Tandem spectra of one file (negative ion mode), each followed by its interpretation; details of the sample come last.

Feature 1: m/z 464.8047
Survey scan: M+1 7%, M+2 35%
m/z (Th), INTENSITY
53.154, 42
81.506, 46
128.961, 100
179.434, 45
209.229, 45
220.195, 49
Reads as inorganic or metal-containing ion. A better scan would help confirm this. Eluted at 627 s. CE 53.

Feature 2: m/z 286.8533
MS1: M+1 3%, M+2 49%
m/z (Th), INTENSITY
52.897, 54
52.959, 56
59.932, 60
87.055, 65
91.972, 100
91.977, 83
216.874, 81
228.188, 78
Reads as inorganic or metal-containing ion. Eluted at 627 s. CE 53.

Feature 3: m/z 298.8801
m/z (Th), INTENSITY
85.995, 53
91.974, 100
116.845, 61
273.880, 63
Reads as inorganic or metal-containing ion. Eluted at 627 s. CE 53.

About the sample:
Organism or sample type: Rattus norvegicus
MS platform: Thermo Q Exactive Orbitrap
Sample metadata: dose: 15 mg/kg/day; health: control (group housed); time: 3 weeks treatment; material: serum; treatment: fluoxetine; group: Control
Dataset: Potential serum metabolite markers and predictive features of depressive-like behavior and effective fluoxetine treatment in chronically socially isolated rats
